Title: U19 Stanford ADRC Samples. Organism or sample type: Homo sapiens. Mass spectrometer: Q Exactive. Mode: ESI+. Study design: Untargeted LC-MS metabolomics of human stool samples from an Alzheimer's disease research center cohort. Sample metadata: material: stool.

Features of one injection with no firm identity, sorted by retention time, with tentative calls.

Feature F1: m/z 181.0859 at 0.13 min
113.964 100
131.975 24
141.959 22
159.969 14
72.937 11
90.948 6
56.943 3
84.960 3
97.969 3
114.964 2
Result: Tentative composition C10H13O3+. Much of the strong signal is not assigned to this ion.

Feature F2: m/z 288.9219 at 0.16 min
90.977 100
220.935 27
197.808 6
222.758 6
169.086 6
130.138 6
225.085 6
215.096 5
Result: Reads as inorganic or metal-containing ion. (p = 0.65)

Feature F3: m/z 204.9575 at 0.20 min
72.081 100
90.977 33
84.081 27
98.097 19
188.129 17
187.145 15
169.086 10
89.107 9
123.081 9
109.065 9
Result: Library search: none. No formula scored well.

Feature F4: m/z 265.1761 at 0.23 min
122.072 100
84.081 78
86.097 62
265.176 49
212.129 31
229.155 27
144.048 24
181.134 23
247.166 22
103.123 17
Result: Likely formula C11H24N2O5 ([M+H]+, ion C11H25N2O5+). (p = 0.74).
Fragment ions: 84.081 C5H10N+; 86.097 C5H12N+; 103.123 C5H15N2+; 181.134 C10H17N2O+ (loss of CH8O4); 212.129 C11H18NO3+ (loss of 2 H2O + NH3); 229.155 C11H21N2O3+ (loss of 2 H2O); 247.166 C11H23N2O4+ (loss of H2O); 265.176 C11H25N2O5+ (precursor)
Candidates for C11H24N2O5 [M+H]+, with the chance of each: NCCCCCNCC(=O)C(O)C(O)C(O)CO (in silico): 17%; something else: 83%

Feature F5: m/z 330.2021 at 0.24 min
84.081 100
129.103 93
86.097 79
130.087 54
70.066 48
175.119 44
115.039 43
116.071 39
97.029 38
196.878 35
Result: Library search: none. Tentative formulas, best first: C15H28N3O5+ (score 0.46, explains 86%). Small ions: 130.087 C6H12NO2+, 129.103 C6H13N2O+, 116.071 C5H10NO2+, 115.039 C5H7O3+, 97.029 C5H5O2+, 86.097 C5H12N+, 84.081 C5H10N+, 70.066 C4H8N+. Commonly read as 86.097 (leucine or isoleucine immonium), 84.081 (lysine or pipecolate immonium), 70.066 (proline immonium), though other structures fit.

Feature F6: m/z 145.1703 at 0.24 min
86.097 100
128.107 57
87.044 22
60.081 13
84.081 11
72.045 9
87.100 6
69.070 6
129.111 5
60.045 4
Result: The ion is C8H21N2+. Class: Organonitrogen compounds. A better scan would help confirm this. (p = 0.95).
Fragment ions: 60.081 C3H10N+ (loss of C5H11N); 69.070 C5H9+ (loss of C3H12N2); 86.097 C5H12N+ (loss of C3H9N)
Candidates for C8H21N2 [M]+, with the chance of each: C[N+](C)(C)CCCCCN: 47%; something else: 53%

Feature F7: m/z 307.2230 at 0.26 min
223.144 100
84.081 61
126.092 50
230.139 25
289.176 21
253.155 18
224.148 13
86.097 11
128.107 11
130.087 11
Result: Tentative composition C14H31N2O5+. (p = 0.57).
Fragment ions: 84.081 C5H10N+; 86.097 C5H12N+; 126.092 C7H12NO+; 128.107 C7H14NO+; 130.087 C6H12NO2+; 223.144 C12H19N2O2+ (loss of C2H12O3); 230.139 C11H20NO4+ (loss of C3H11NO)

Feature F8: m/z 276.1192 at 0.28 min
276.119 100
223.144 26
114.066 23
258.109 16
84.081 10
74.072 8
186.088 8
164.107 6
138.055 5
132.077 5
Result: The ion is C10H18N3O6+. (p = 0.97).
Fragment ions: 84.081 C5H10N+; 114.066 C4H8N3O+; 132.077 C4H10N3O2+; 138.055 C7H8NO2+; 186.088 C7H12N3O3+ (loss of C3H6O3); 258.109 C10H16N3O5+ (loss of H2O); 276.119 C10H18N3O6+ (precursor)

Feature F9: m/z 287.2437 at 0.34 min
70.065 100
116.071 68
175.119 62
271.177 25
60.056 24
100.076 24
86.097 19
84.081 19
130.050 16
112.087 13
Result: [M+H]+ of C14H30N4O2; best candidate, uncertain: N1,N12-Diacetylspermine, CC(=O)NCCCNCCCCNCCCNC(C)=O. A better scan would help confirm this. (p = 0.53).
Fragment ions: 70.065 C4H8N+; 84.081 C5H10N+; 86.097 C5H12N+; 100.076 C5H10NO+; 112.087 C5H10N3+; 116.071 C5H10NO2+; 175.119 C6H15N4O2+
Candidates for C14H30N4O2 [M+H]+, with the chance of each: N1,N12-Diacetylspermine, CC(=O)NCCCNCCCCNCCCNC(C)=O: 53%; something else: 47%

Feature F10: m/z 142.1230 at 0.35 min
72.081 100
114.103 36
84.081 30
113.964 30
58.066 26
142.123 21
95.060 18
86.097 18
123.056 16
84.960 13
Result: Likely formula C8H15NO ([M+H]+, ion C8H16NO+). (p = 0.74).
Fragment ions: 58.066 C3H8N+ (loss of C5H8O); 72.081 C4H10N+ (loss of C4H6O); 84.081 C5H10N+ (loss of C3H6O); 86.097 C5H12N+ (loss of C3H4O); 142.123 C8H16NO+ (precursor)

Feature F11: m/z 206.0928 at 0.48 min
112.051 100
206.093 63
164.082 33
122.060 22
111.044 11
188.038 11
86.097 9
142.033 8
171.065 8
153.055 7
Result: Tentative composition C10H12N3O2+. (p = 0.81).
Fragment ions: 111.044 C6H7O2+ (loss of C4H5N3); 112.051 C4H6N3O+ (loss of C6H6O); 122.060 C7H8NO+ (loss of C3H4N2O); 164.082 C8H10N3O+ (loss of C2H2O); 206.093 C10H12N3O2+ (precursor)

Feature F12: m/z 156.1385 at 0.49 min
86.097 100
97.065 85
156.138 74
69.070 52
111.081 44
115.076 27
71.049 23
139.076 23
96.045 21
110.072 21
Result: Likely formula C9H17NO ([M+H]+, ion C9H18NO+). (p = 0.82).
Fragment ions: 69.070 C5H9+ (loss of C4H9NO); 71.049 C4H7O+ (loss of C5H11N); 86.097 C5H12N+ (loss of C4H6O); 97.065 C6H9O+ (loss of C3H9N); 111.081 C7H11O+ (loss of C2H7N); 156.138 C9H18NO+ (precursor)

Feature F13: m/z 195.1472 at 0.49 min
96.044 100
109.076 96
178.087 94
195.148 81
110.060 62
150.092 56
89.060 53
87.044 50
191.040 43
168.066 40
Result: The ion is C9H20N2NaO+. Another ion of the same compound would help confirm this.

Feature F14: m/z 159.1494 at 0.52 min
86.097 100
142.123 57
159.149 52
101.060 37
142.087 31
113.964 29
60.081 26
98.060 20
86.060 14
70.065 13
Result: Likely C3:0 Cadaverine, CCC(=O)NCCCCCN (C8H18N2O, [M+H]+). Class: Carboxylic acids and derivatives. (p = 0.86).
Fragment ions: 60.081 C3H10N+ (loss of C5H9NO); 70.065 C4H8N+ (loss of C4H11NO); 86.060 C4H8NO+ (loss of C4H11N); 86.097 C5H12N+ (loss of C3H7NO); 142.123 C8H16NO+ (loss of NH3); 159.149 C8H19N2O+ (precursor)
Candidates for C8H18N2O [M+H]+, with the chance of each: C3:0 Cadaverine, CCC(=O)NCCCCCN: 86%; something else: 14%

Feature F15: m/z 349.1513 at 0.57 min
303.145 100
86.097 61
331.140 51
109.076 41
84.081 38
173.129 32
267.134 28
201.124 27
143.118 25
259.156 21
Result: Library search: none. Tentative formulas, best first: C16H21N4O5+ (score 0.86, explains 88%). The first would be C16H20N4O5 as [M+H]+. Under C16H21N4O5+: peaks explained: 331.140 C16H19N4O4+, 303.145 C15H19N4O3+, 267.134 C13H19N2O4+, 259.156 C14H19N4O+, 201.124 C9H17N2O3+, 173.129 C8H17N2O2+, 143.118 C7H15N2O+, 109.076 C6H9N2+, 86.097 C5H12N+, 84.081 C5H10N+. Losses from the precursor: H2O to 331.140, CH2O2 to 303.145.

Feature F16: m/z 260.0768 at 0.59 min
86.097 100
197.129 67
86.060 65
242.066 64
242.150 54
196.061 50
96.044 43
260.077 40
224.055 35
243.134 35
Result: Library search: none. No formula scored well. Losses from the precursor: H2O to 242.066, 2 H2O to 224.055, CH2O2 + H2O to 196.061. Small ions: 96.044 C5H6NO+, 86.097 C5H12N+, 86.060 C4H8NO+. Commonly read as 86.097 (leucine or isoleucine immonium), though other structures fit.

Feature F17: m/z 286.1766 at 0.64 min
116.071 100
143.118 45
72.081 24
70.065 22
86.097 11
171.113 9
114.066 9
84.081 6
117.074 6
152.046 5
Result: Tentatively Ala-Val-Pro, CC(N)C(=O)NC(C(=O)N1CCCC1C(=O)O)C(C)C or a related isomer (C13H23N3O4, [M+H]+). Class: Carboxylic acids and derivatives. (p = 0.52).
Fragment ions: 70.065 C4H8N+; 72.081 C4H10N+; 84.081 C5H10N+; 86.097 C5H12N+; 114.066 C4H8N3O+; 116.071 C5H10NO2+; 143.118 C7H15N2O+; 152.046 C6H6N3O2+; 171.113 C8H15N2O2+
Candidates for C13H23N3O4 [M+H]+, with the chance of each: Ala-Val-Pro, CC(N)C(=O)NC(C(=O)N1CCCC1C(=O)O)C(C)C: 31%; Val-Ala-Pro, CC(NC(=O)C(N)C(C)C)C(=O)N1CCCC1C(=O)O: 4%; CC(C)CC(N)C(=O)NCC(=O)N1CCCC1C(=O)O: 4%; something else: 61%

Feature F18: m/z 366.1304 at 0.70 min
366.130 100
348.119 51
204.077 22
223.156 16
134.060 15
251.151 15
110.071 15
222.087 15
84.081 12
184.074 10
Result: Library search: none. No formula scored well. Losses from the precursor: H2O to 348.119, C6H10O5 to 204.077. Small ions: 110.071 C5H8N3+, 84.081 C5H10N+. Commonly read as 110.071 (histidine immonium), 84.081 (lysine or pipecolate immonium), though other structures fit.

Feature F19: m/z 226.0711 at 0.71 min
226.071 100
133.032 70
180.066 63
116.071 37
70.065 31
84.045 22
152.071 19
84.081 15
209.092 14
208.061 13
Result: The ion is C10H12NO5+.

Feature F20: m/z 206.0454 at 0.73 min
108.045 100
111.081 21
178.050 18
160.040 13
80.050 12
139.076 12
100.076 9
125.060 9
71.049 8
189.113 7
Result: The ion is C10H8NO4+. A better scan would help confirm this. (p = 0.97).
Fragment ions: 108.045 C6H6NO+ (loss of C4H2O3); 160.040 C9H6NO2+ (loss of CH2O2); 178.050 C9H8NO3+ (loss of CO)

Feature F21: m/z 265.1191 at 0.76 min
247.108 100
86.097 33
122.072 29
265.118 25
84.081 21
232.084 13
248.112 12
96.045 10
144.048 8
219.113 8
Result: Likely formula C13H16N2O4 ([M+H]+, ion C13H17N2O4+). (p = 0.74).
Fragment ions: 84.081 C5H10N+; 86.097 C5H12N+; 96.045 C5H6NO+; 219.113 C12H15N2O2+ (loss of CH2O2); 232.084 C12H12N2O3+•; 247.108 C13H15N2O3+ (loss of H2O); 265.118 C13H17N2O4+ (precursor)
Candidates for C13H16N2O4 [M+H]+, with the chance of each: COc1cc2c(cc1O)NC(O)C1CCCN1C2=O: 19%; Cc1c(CO)c2c(n1C)C(=O)C=C(NCCO)C2=O: 5%; something else: 76%

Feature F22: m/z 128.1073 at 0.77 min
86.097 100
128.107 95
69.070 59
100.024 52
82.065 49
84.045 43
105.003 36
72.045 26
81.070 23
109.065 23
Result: Tentative composition C7H14NO+. May be an in-source fragment. (p = 0.78).
Fragment ions: 69.070 C5H9+ (loss of C2H5NO); 72.045 C3H6NO+ (loss of C4H8); 81.070 C6H9+ (loss of CH5NO); 82.065 C5H8N+ (loss of C2H6O); 84.045 C4H6NO+ (loss of C3H8); 86.097 C5H12N+ (loss of C2H2O); 128.107 C7H14NO+ (precursor)

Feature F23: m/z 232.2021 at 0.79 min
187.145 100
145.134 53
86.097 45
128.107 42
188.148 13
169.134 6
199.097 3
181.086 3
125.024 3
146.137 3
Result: Likely formula C11H22N2O2 ([M+NH4]+, ion C11H26N3O2+). Class: Carboxylic acids and derivatives. (p = 0.90).
Fragment ions: 86.097 C5H12N+; 128.107 C7H14NO+; 145.134 C7H17N2O+ (loss of C4H9NO); 169.134 C9H17N2O+ (loss of C2H9NO); 187.145 C9H19N2O2+ (loss of C2H7N)

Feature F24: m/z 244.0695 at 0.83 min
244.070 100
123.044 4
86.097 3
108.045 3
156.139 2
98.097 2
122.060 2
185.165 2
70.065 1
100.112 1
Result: The ion is C10H11N3NaO3+. Another ion of the same compound would help confirm this.

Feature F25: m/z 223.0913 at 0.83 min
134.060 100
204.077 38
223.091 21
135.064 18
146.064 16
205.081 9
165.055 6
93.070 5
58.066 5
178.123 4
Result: The ion is C10H12N3O3+. The selected precursor is its M+1 isotope peak. (p = 0.91)

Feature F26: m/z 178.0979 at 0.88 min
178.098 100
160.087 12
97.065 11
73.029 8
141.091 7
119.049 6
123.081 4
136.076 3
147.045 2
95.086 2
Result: Tentative composition C9H12N3O+. (p = 0.70).
Fragment ions: 95.086 C7H11+ (loss of C2HN3O); 97.065 C6H9O+ (loss of C3H3N3); 119.049 C8H7O+ (loss of CH5N3); 123.081 C8H11O+ (loss of CHN3); 136.076 C8H10NO+ (loss of CH2N2); 160.087 C9H10N3+ (loss of H2O); 178.098 C9H12N3O+ (precursor)

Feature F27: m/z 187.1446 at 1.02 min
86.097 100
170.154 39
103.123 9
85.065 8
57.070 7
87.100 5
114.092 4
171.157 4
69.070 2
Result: Tentatively N-(5-acetamidopentyl)acetamide, CC(=O)NCCCCCNC(C)=O or a related isomer (C9H18N2O2, [M+H]+). Class: Carboxylic acids and derivatives. (p = 0.66).
Fragment ions: 57.070 C4H9+; 85.065 C5H9O+; 86.097 C5H12N+; 103.123 C5H15N2+ (loss of C4H4O2); 114.092 C6H12NO+ (loss of C3H7NO)
Candidates for C9H18N2O2 [M+H]+, with the chance of each: N-(5-acetamidopentyl)acetamide, CC(=O)NCCCCCNC(C)=O: 49%; something else: 51%

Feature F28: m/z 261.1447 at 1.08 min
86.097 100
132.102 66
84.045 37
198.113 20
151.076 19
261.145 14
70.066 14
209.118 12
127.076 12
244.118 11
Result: Tentatively gamma-Glutamylleucine, CC(C)CC(NC(=O)CCC(N)C(=O)O)C(=O)O or a related isomer (C11H20N2O5, [M+H]+). Class: Carboxylic acids and derivatives. (p = 0.65).
Fragment ions: 70.066 C4H8N+; 84.045 C4H6NO+; 86.097 C5H12N+; 127.076 C7H11O2+; 132.102 C6H14NO2+; 151.076 C9H11O2+; 198.113 C10H16NO3+ (loss of CH5NO2); 244.118 C11H18NO5+ (loss of NH3); 261.145 C11H21N2O5+ (precursor)
Candidates for C11H20N2O5 [M+H]+, with the chance of each: gamma-Glutamylleucine, CC(C)CC(NC(=O)CCC(N)C(=O)O)C(=O)O: 33%; gamma-Glu-Ile, CCC(C)C(NC(=O)CCC(N)C(=O)O)C(=O)O: 15%; 2-[[(4S)-4-amino-4-carboxybutanoyl]amino]hexanoic acid, CCCCC(NC(=O)CCC(N)C(=O)O)C(=O)O: 4%; something else: 48%

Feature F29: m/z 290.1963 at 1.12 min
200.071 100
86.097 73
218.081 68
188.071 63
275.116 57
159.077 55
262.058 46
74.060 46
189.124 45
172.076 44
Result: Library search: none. No formula scored well. Small ions: 86.097 C5H12N+, 74.060 C3H8NO+. Commonly read as 86.097 (leucine or isoleucine immonium), though other structures fit.

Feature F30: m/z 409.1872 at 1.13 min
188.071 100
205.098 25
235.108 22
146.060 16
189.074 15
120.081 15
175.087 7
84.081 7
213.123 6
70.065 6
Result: Likely formula C22H24N4O4 ([M+H]+, ion C22H25N4O4+). Class: Carboxylic acids and derivatives. (p = 0.71).
Fragment ions: 70.065 C4H8N+; 84.081 C5H10N+; 120.081 C8H10N+; 146.060 C9H8NO+; 175.087 C10H11N2O+; 188.071 C11H10NO2+; 205.098 C11H13N2O2+; 213.123 C10H17N2O3+; 235.108 C12H15N2O3+
Candidates for C22H24N4O4 [M+H]+, with the chance of each: NCC(=O)NC(Cc1ccccc1)C(=O)NC(Cc1c[nH]c2ccccc12)C(=O)O: 33%; NC(Cc1ccccc1)C(=O)NCC(=O)NC(Cc1c[nH]c2ccccc12)C(=O)O: 9%; something else: 58%
